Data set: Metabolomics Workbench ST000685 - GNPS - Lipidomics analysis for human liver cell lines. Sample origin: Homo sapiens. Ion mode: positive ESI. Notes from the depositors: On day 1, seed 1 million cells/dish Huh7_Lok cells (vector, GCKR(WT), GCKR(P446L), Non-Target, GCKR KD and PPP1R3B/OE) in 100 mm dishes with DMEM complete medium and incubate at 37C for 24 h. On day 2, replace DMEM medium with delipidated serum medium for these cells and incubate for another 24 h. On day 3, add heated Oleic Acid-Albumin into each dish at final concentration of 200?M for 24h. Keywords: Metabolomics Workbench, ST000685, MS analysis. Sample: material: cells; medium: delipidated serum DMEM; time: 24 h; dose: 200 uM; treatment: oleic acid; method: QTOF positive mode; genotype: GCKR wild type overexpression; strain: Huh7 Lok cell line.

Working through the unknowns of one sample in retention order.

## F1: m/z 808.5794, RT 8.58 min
146.9814,1 C2H5NaO4P+ / 184.0724,3 / 264.2685,3 C18H34N+ / 509.3854,2 / 603.5374,2 / 616.6490,1 / 625.5167,8 / 625.5699,1 / 628.6390,2 / 748.6143,1 / 749.5093,11 C41H75NaO8P+ (loss of C3H9N) / 773.6570,1 / 808.5840,100 C44H84NNaO8P+ (precursor)
Call: Tentative composition C44H84NNaO8P+. Estimated probability 0.64.

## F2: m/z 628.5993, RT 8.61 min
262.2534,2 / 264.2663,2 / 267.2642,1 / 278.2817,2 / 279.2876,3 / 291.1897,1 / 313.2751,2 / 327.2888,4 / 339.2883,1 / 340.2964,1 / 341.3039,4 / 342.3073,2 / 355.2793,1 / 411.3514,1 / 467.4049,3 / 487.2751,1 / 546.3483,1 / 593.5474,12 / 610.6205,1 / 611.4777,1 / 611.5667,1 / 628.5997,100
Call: The ion is C40H79NNaO2+. Another ion of the same compound would help confirm this.

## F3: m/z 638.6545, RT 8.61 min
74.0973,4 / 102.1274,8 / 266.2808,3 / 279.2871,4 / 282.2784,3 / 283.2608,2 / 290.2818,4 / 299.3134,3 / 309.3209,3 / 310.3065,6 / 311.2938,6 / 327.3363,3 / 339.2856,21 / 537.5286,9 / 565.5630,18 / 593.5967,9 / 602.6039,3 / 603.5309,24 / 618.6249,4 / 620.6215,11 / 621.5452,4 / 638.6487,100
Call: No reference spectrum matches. No confident formula. Neutral losses: C2H7N to 593.5967. Small ions: 102.1274 C6H16N+, 74.0973 C4H12N+.

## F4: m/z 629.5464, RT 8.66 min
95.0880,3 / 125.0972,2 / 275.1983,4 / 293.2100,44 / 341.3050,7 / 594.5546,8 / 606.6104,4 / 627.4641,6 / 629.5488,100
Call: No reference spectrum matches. Ranked ion formulas (unconfirmed): C36H73N2O6+, score 0.31; C41H73O4+, score 0.11.

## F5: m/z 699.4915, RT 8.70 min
147.1156,3 / 369.3507,62 C27H45+ / 370.3543,100 / 579.5314,6 C35H72NaO4+ / 601.5158,7 C37H70NaO4+ (loss of H3PO4) / 646.5633,7 / 664.5748,14 / 699.4930,23 C37H73NaO8P+ (precursor)
Call: Likely the lipid PA 34:0 (C37H73O8P, [M+Na]+). Estimated probability 0.80.

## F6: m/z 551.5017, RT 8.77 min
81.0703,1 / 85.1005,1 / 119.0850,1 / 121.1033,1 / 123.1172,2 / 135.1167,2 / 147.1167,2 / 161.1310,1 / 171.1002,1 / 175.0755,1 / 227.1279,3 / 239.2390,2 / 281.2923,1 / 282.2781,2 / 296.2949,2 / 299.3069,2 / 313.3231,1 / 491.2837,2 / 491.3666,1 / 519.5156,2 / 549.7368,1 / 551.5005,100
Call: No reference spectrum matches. No confident formula. Small ions: 147.1167 C11H15+, 135.1167 C10H15+, 123.1172 C9H15+, 119.0850 C9H11+, 85.1005 C6H13+, 81.0703 C6H9+.

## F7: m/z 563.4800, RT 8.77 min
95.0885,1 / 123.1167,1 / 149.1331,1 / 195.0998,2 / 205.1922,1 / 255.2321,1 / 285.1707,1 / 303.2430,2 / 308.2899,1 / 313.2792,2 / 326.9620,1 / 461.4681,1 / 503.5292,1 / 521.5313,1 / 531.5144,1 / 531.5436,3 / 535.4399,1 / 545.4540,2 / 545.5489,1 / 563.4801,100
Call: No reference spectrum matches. No confident formula. Small ions: 149.1331 C11H17+, 123.1167 C9H15+.

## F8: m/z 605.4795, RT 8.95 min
275.1997,2 C18H27O2+ / 293.2095,16 C18H29O3+ / 545.5282,1 / 603.5247,1 / 605.4761,100 C37H65O6+ (precursor)
Call: Tentative composition C37H65O6+. A better scan would help confirm this. Estimated probability 0.73.

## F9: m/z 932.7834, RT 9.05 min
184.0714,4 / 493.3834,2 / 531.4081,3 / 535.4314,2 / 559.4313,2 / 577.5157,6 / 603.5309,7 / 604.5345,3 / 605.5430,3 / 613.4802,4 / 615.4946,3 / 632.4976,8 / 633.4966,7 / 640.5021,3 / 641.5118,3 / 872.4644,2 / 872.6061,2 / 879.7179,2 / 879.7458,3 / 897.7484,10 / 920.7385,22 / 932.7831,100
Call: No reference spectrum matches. No confident formula. Neutral losses: H2O + NH3 to 897.7484.

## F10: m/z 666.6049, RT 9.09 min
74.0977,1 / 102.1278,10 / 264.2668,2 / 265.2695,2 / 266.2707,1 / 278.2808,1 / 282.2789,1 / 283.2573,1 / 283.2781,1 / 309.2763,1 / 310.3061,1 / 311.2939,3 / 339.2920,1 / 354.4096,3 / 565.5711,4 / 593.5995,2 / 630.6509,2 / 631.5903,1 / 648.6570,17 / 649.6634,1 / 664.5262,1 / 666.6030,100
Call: Tentative composition C41H80NO5+. A better scan would help confirm this.

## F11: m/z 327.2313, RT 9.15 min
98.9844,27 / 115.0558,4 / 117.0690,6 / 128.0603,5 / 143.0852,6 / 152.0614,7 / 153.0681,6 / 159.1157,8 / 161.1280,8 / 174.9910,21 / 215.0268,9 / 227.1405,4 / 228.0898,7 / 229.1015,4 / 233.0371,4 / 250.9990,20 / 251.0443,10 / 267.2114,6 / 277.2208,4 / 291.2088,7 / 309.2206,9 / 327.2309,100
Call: Tentative composition C22H31O2+.

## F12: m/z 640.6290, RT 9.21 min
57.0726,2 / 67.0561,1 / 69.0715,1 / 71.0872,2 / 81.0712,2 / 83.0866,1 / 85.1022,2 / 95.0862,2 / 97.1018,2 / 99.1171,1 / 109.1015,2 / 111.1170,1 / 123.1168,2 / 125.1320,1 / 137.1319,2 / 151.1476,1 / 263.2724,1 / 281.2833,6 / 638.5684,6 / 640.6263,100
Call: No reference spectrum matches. No confident formula. Small ions: 151.1476 C11H19+, 137.1319 C10H17+, 125.1320 C9H17+, 123.1168 C9H15+, 111.1170 C8H15+, 109.1015 C8H13+, 99.1171 C7H15+, 97.1018 C7H13+, 95.0862 C7H11+.

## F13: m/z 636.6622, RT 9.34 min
268.2990,20 C18H38N+ / 286.3089,3 C18H40NO+ / 355.0691,1 / 368.3881,7 C24H50NO+ / 577.1329,1 / 618.6545,25 C42H84NO+ (loss of H2O) / 619.6393,1 C42H83O2+ (loss of NH3) / 636.6649,100 C42H86NO2+ (precursor)
Call: Tentatively N-[(2S,3R)-3-hydroxyoctadecan-2-yl]tetracosanamide, CCCCCCCCCCCCCCCCCCCCCCCC(=O)NC(C)C(O)CCCCCCCCCCCCCCC or a related isomer (C42H85NO2, [M+H]+). Estimated probability 0.53.
Ranked candidates for C42H85NO2 [M+H]+: N-[(2S,3R)-3-hydroxyoctadecan-2-yl]tetracosanamide, CCCCCCCCCCCCCCCCCCCCCCCC(=O)NC(C)C(O)CCCCCCCCCCCCCCC (53%); N-(1-hydroxyoctadecan-2-yl)tetracosanamide, CCCCCCCCCCCCCCCCCCCCCCCC(=O)NC(CO)CCCCCCCCCCCCCCCC (5%); something else (42%)

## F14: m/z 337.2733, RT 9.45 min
79.0547,3 / 81.0702,7 C6H9+ / 95.0487,4 C6H7O+ / 95.0877,5 / 107.0862,4 C8H11+ / 109.1019,5 C8H13+ / 119.0841,6 / 121.1022,6 / 133.1033,4 / 135.1155,8 / 149.1349,4 / 151.1111,12 C10H15O+ / 161.1328,5 C12H17+ / 179.1438,30 / 185.1336,4 / 235.1660,4 / 241.1942,3 / 259.2072,7 / 277.2159,100 C18H29O2+ (loss of C3H8O) / 295.2279,14 C18H31O3+ (loss of C3H6) / 337.2725,72 C21H37O3+ (precursor)
Call: Likely the lipid FA 21:3;O (C21H36O3, [M+H]+). Estimated probability 0.79.

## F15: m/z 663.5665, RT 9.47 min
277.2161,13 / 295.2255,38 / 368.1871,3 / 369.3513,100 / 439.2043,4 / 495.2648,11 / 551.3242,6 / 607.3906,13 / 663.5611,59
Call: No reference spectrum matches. Ranked ion formulas (unconfirmed): C40H75N2O5+, score 0.35.

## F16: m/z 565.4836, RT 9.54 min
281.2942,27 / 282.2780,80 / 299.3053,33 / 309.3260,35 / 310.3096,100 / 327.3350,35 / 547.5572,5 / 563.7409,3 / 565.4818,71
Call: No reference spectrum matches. Ranked ion formulas (unconfirmed): C36H61N4O+, score 0.45.

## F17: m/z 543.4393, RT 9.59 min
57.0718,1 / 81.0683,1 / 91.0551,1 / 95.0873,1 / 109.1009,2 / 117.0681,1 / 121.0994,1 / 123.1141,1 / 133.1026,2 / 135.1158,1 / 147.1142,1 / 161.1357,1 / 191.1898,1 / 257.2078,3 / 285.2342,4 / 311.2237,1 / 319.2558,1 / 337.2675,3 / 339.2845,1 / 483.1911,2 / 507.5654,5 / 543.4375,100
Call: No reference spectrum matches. No confident formula. Small ions: 135.1158 C10H15+, 109.1009 C8H13+.

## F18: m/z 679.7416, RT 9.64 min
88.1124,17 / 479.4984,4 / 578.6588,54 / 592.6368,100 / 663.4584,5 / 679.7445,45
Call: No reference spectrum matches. Ranked ion formulas (unconfirmed): C45H95N2O+, score 0.26. Small ions: 88.1124 C5H14N+.

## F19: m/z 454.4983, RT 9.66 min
282.3148,11 C19H40N+ / 283.3223,2 / 284.3298,6 C19H42N+ / 300.3255,14 C19H42NO+ / 410.4691,1 C28H60N+ (loss of C2H4O) / 413.2648,2 / 454.4983,100 C30H64NO+ (precursor)
Call: Likely formula C30H64NO ([M]+, ion C30H64NO+). Estimated probability 0.78.

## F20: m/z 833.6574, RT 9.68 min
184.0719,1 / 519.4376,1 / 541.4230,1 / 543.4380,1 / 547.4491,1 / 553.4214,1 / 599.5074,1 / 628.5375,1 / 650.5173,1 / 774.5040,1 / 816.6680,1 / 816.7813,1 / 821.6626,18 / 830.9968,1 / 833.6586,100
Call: Tentative composition C52H90NaO6+.

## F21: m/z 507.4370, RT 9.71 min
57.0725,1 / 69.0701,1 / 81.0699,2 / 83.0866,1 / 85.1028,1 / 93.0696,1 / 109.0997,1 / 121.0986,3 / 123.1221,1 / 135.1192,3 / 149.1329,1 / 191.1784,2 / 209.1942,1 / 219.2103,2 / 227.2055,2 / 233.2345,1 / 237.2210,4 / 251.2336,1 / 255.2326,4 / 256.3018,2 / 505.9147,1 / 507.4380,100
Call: Tentative composition C32H59O4+. A better scan would help confirm this.

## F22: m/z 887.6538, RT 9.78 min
88.1129,4 / 313.2715,2 C19H37O3+ / 521.4501,6 C35H62K+ / 559.4932,3 C33H67O6+ / 573.4853,2 C37H65O4+ / 574.4916,3 / 575.4983,22 / 576.5042,37 C39H69K+• / 577.5201,17 C37H69O4+ / 578.5222,33 / 603.5302,4 C39H71O4+ / 604.5372,3 / 614.4919,2 / 627.5238,2 C43H72K+ / 827.5975,5 C52H84KO5+ (loss of C3H8O) / 827.6468,2 / 827.6788,6 / 852.7272,5 / 870.7234,19 / 884.8308,2 / 884.9260,2 / 887.6536,100 C55H92KO6+ (precursor)
Call: Tentative composition C55H92KO6+.
